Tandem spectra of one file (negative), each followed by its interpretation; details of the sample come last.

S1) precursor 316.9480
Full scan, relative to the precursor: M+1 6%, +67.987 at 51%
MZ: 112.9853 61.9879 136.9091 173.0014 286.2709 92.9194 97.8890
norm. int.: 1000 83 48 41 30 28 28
Likely inorganic or metal-containing ion. Confidence 0.80. Retention time: 8.2 min. Energy setting: 35.

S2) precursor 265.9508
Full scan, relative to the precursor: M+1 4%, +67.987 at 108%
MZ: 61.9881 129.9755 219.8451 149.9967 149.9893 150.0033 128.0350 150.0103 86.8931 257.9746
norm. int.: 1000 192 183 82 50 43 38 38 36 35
Reads as salt cluster ion (C3H3NO9Na3-). Confidence 0.97. Retention time: 8.2 min. Energy setting: 35.

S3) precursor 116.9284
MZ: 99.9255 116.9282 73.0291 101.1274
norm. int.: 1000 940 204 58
Likely inorganic or metal-containing ion. This scan alone may not settle the call. Confidence 0.78. Retention time: 8.2 min. Energy setting: 35.

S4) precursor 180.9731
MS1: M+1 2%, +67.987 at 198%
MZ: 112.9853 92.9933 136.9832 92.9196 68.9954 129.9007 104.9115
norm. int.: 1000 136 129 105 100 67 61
ion: [C2F3O2- (CHNaO2 lost)] - [C2HF3NaO2- (CO2 lost)] - [CF3- (C2HNaO4 lost)] - -
[M-H+HCOONa]- of C2HF3O2, probably Trifluoroacetic acid, O=C(O)C(F)(F)F. This ion alone may not settle the call. Confidence 0.75. Retention time: 8.2 min. Energy setting: 35.

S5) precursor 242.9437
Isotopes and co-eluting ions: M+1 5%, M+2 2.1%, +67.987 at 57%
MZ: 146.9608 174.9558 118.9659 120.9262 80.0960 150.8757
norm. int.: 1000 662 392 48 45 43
Likely inorganic or metal-containing ion. This scan alone may not settle the call. Confidence 0.78. Retention time: 8.2 min. Energy setting: 35.

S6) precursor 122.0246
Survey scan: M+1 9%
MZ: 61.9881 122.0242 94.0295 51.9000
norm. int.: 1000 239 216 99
Best ion formula, uncertain: C6H4NO2-. This scan alone may not settle the call. Some main peaks are unassigned, so the spectrum may be mixed. Retention time: 8.2 min. Energy setting: 35.

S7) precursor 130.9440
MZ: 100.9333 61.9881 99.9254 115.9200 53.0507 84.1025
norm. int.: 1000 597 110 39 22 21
Likely inorganic or metal-containing ion. Confidence 0.80. Retention time: 8.2 min. Energy setting: 35.

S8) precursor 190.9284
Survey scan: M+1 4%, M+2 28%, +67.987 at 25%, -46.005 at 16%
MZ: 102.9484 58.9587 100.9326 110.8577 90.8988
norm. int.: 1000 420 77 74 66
Likely inorganic or metal-containing ion. This scan alone may not settle the call. Confidence 0.78. Retention time: 8.2 min. Energy setting: 35.

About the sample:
Source: Vibrio cholerae
Acquired on: Thermo Fusion Orbitrap
Strain: N16961 background
Material: bacterial cells
Method: rp neg
Run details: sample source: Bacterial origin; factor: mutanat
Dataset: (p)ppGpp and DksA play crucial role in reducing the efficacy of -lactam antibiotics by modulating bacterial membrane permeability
